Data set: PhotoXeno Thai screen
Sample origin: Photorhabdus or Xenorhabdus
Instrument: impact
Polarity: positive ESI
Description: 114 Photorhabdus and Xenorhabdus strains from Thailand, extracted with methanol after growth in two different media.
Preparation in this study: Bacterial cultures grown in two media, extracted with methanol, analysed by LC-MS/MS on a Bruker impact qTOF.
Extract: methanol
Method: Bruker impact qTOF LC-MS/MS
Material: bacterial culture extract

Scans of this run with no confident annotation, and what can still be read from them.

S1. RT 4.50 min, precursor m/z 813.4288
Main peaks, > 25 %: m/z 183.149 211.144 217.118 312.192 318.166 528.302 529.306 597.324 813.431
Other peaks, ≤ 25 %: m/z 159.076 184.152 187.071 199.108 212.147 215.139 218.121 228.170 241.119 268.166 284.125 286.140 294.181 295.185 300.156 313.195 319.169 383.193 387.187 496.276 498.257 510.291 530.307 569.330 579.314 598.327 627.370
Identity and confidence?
C36H61N8O13+; most likely C36H60N8O13 as [M+H]+. No structure assigned. A better scan would help confirm this. Confidence 0.76.
Assigned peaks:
m/z 813.431 C36H61N8O13+ (precursor)
m/z 228.170 C11H22N3O2+
m/z 215.139 C10H19N2O3+
m/z 211.144 C11H19N2O2+
m/z 199.108 C9H15N2O3+
m/z 183.149 C10H19N2O+
m/z 159.076 C6H11N2O3+

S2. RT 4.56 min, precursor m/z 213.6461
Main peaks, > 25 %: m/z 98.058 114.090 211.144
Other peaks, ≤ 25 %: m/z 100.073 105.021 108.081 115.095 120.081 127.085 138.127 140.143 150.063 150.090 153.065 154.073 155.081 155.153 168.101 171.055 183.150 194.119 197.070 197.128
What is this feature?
Unassigned.

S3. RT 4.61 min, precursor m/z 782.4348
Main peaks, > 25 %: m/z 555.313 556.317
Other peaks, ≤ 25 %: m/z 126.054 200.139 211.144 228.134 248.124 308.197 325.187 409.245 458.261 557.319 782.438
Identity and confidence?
[M+H]+ of C35H59N9O11; a weak lead is CCC(C)C(NC(=O)C(N)CC(N)=O)C(=O)N1CCCC1C(=O)N1CCCC1C(=O)NC(CC(C)C)C(=O)NC(C(=O)NC(CCC(N)=O)C(=O)O)C(C)O or something close to it. Likely class: Polypeptides. Confidence 0.52.
Assigned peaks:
m/z 782.438 C35H60N9O11+ (precursor)
m/z 200.139 C9H18N3O2+
Possible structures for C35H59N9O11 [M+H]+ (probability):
CCC(C)C(NC(=O)C(N)CC(N)=O)C(=O)N1CCCC1C(=O)N1CCCC1C(=O)NC(CC(C)C)C(=O)NC(C(=O)NC(CCC(N)=O)C(=O)O)C(C)O, p=0.26
none of these, p=0.74

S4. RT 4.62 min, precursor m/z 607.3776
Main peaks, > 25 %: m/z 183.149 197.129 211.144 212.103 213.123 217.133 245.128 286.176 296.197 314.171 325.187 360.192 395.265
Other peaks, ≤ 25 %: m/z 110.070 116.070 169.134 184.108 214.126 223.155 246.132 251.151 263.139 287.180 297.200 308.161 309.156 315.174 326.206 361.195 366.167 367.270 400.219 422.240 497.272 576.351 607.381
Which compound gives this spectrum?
[M+H]+ of C30H50N6O7; a weak lead is CC(C)C(NC(=O)C1CCCN1)C(=O)NC(C(=O)NC(C(=O)N1CCCC1C(=O)N1CCCC1C(=O)O)C(C)C)C(C)C or something close to it. Confidence 0.51.
Assigned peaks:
m/z 607.381 C30H51N6O7+ (precursor)
m/z 422.240 C20H32N5O5+
m/z 366.167 C17H24N3O6+
m/z 360.192 C19H26N3O4+
m/z 217.133 C13H17N2O+
m/z 213.123 C10H17N2O3+
m/z 211.144 C11H19N2O2+
m/z 197.129 C10H17N2O2+
m/z 184.108 C8H14N3O2+
m/z 183.149 C10H19N2O+
m/z 169.134 C9H17N2O+
m/z 116.070 C5H10NO2+
m/z 110.070 C5H8N3+
Possible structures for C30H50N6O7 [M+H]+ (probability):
CC(C)C(NC(=O)C1CCCN1)C(=O)NC(C(=O)NC(C(=O)N1CCCC1C(=O)N1CCCC1C(=O)O)C(C)C)C(C)C, p=0.21
CC(C)C(N)C(=O)N1CCCC1C(=O)NC(C(=O)NC(C(=O)N1CCCC1C(=O)N1CCCC1C(=O)O)C(C)C)C(C)C (in silico), p=0.06
none of these, p=0.73

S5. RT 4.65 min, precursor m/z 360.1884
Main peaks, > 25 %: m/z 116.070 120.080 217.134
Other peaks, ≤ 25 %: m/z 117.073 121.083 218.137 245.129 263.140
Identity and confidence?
[M+H]+ of C19H25N3O4; a weak lead is Pro-Phe-Pro, O=C(NC(Cc1ccccc1)C(=O)N1CCCC1C(=O)O)C1CCCN1 or something close to it. Likely class: Polypeptides. Confidence 0.58.
Assigned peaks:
m/z 263.140 C14H19N2O3+ (C5H7NO lost)
m/z 245.129 C14H17N2O2+
m/z 217.134 C13H17N2O+
m/z 116.070 C5H10NO2+
Possible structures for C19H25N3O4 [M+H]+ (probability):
Pro-Phe-Pro, O=C(NC(Cc1ccccc1)C(=O)N1CCCC1C(=O)O)C1CCCN1, p=0.58
Phe-Pro-Pro, NC(Cc1ccccc1)C(=O)N1CCCC1C(=O)N1CCCC1C(=O)O, p=0.08
none of these, p=0.34

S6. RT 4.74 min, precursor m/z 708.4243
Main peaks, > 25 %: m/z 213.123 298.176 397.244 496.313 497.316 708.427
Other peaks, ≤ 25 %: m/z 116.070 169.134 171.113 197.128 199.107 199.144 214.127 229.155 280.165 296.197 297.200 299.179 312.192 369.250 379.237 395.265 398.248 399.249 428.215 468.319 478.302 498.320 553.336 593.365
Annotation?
Likely CC(C)C(NC(=O)C(NC(=O)C1CCCN1C(=O)C(N)C(C)O)C(C)C)C(=O)NC(C(=O)N1CCCC1C(=O)N1CCCC1C(=O)O)C(C)C or a close isomer (C34H57N7O9, [M+H]+). Likely class: Polypeptides. Confidence 0.79.
Assigned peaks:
m/z 708.427 C34H58N7O9+ (precursor)
m/z 213.123 C10H17N2O3+
m/z 199.144 C10H19N2O2+
m/z 199.107 C9H15N2O3+
m/z 197.128 C10H17N2O2+
m/z 171.113 C8H15N2O2+
m/z 169.134 C9H17N2O+
m/z 116.070 C5H10NO2+
Possible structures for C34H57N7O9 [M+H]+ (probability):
CC(C)C(NC(=O)C(NC(=O)C1CCCN1C(=O)C(N)C(C)O)C(C)C)C(=O)NC(C(=O)N1CCCC1C(=O)N1CCCC1C(=O)O)C(C)C, p=0.79
none of these, p=0.21

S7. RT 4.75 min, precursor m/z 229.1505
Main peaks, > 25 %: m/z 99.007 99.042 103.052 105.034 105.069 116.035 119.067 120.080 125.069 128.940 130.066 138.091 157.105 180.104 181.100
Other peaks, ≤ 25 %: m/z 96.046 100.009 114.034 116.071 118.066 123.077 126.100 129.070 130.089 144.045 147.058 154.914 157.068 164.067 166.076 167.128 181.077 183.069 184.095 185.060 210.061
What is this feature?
Losses from the precursor: C2H7N to 184.095. Candidate ion formulas, none certain: C11H21N2O3+ (score 0.12, explains 63%).

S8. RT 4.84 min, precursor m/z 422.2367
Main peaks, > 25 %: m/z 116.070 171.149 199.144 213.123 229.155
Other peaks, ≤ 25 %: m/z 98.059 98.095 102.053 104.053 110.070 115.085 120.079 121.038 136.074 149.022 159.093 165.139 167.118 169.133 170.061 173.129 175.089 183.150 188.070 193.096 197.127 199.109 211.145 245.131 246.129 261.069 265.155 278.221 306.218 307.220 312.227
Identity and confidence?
Low-mass fragments fit 165.139 C10H17N2+, 116.070 C5H10NO2+, 102.053 C4H8NO2+, 98.095 C6H12N+.

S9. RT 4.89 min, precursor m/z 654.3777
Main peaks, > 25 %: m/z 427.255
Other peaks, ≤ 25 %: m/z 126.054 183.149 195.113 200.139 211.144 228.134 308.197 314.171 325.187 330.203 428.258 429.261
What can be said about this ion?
[M+H]+ of C30H51N7O9; a weak lead is CCC(C)C(NC(=O)C(N)CC(N)=O)C(=O)N1CCCC1C(=O)N1CCCC1C(=O)NC(CC(C)C)C(=O)NC(C(=O)O)C(C)O or something close to it. Likely class: Polypeptides. Confidence 0.52.
Assigned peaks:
m/z 211.144 C11H19N2O2+
m/z 200.139 C9H18N3O2+
m/z 183.149 C10H19N2O+
Possible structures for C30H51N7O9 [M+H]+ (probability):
CCC(C)C(NC(=O)C(N)CC(N)=O)C(=O)N1CCCC1C(=O)N1CCCC1C(=O)NC(CC(C)C)C(=O)NC(C(=O)O)C(C)O, p=0.37
CC(C)CC(NC(=O)C1CCCN1C(=O)C1CCCN1C(=O)C(CC(C)C)NC(=O)C(N)CC(N)=O)C(=O)NC(C(=O)O)C(C)O, p=0.06
none of these, p=0.57

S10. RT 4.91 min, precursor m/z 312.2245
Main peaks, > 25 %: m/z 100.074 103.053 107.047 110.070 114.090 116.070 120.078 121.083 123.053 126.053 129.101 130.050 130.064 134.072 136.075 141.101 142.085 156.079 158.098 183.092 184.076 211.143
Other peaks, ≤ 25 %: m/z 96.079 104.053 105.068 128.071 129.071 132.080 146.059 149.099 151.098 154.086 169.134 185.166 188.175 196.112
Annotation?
Low-mass fragments fit 116.070 C5H10NO2+. Candidate ion formulas, none certain: C16H30N3O3+ (score 0.17, explains 91%).

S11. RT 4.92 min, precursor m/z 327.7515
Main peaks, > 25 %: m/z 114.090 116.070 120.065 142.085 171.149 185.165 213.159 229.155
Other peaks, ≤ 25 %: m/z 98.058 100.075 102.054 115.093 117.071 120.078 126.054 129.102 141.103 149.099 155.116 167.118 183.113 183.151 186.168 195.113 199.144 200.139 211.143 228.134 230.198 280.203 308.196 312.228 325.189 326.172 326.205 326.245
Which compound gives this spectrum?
Low-mass fragments fit 116.070 C5H10NO2+, 102.054 C4H8NO2+.

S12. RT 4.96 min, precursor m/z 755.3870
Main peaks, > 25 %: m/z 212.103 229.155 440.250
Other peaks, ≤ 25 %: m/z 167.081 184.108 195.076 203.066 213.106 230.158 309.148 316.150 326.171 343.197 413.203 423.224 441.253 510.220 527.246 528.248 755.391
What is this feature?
C33H55N8O12+; most likely C33H54N8O12 as [M+H]+. No structure assigned. Confidence 0.86.
Assigned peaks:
m/z 755.391 C33H55N8O12+ (precursor)
m/z 229.155 C11H21N2O3+
m/z 212.103 C9H14N3O3+
m/z 195.076 C9H11N2O3+
m/z 184.108 C8H14N3O2+
m/z 167.081 C8H11N2O2+

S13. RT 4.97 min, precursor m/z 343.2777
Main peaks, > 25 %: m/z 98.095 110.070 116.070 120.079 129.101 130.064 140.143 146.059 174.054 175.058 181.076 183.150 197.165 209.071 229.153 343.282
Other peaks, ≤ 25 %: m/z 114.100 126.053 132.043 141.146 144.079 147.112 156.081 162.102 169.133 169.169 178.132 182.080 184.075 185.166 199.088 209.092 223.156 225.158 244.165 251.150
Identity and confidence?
Best ion formula, uncertain: C16H35N6O2+. A better scan would help confirm this. Confidence 0.75.
Assigned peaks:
m/z 343.282 C16H35N6O2+ (precursor)
m/z 225.158 C12H21N2O2+
m/z 197.165 C11H21N2O+
m/z 185.166 C10H21N2O+
m/z 184.075 C12H10NO+
m/z 181.076 C12H9N2+
m/z 178.132 C10H16N3+
m/z 174.054 C10H8NO2+
m/z 169.169 C10H21N2+
m/z 169.133 C9H17N2O+
m/z 162.102 C9H12N3+
m/z 156.081 C11H10N+
m/z 147.112 C6H15N2O2+
m/z 146.059 C9H8NO+
m/z 144.079 C10H10N+
m/z 140.143 C9H18N+
m/z 132.043 C8H6NO+
m/z 130.064 C9H8N+
m/z 129.101 C6H13N2O+
m/z 126.053 C6H8NO2+
m/z 116.070 C5H10NO2+
m/z 114.100 C5H12N3+
m/z 110.070 C5H8N3+
m/z 98.095 C6H12N+

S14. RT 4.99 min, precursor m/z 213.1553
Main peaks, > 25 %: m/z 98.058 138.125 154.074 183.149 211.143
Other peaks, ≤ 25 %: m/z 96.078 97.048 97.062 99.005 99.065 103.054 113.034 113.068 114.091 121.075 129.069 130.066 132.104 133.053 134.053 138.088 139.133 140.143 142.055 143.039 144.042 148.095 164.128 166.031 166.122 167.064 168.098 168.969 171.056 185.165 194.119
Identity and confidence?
Losses from the precursor: C2H5NO2 to 138.125. Low-mass fragments fit 140.143 C9H18N+.

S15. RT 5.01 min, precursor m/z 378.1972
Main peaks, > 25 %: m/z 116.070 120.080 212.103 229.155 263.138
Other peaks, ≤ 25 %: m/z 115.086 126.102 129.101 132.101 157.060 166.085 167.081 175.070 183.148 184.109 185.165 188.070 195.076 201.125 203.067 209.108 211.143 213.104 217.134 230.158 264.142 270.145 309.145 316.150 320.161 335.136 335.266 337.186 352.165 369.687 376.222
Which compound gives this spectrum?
Best ion formula, uncertain: C19H28N3O5+. A better scan would help confirm this. Confidence 0.74.
Assigned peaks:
m/z 320.161 C16H22N3O4+ (C3H6O lost)
m/z 316.150 C18H22NO4+ (CH6N2O lost)
m/z 263.138 C14H19N2O3+
m/z 229.155 C11H21N2O3+
m/z 217.134 C13H17N2O+
m/z 212.103 C9H14N3O3+
m/z 211.143 C11H19N2O2+
m/z 195.076 C9H11N2O3+
m/z 188.070 C11H10NO2+
m/z 185.165 C10H21N2O+
m/z 183.148 C10H19N2O+
m/z 175.070 C6H11N2O4+
m/z 167.081 C8H11N2O2+
m/z 166.085 C9H12NO2+
m/z 157.060 C6H9N2O3+
m/z 132.101 C6H14NO2+
m/z 129.101 C6H13N2O+
m/z 126.102 C6H12N3+
m/z 116.070 C5H10NO2+
m/z 115.086 C5H11N2O+
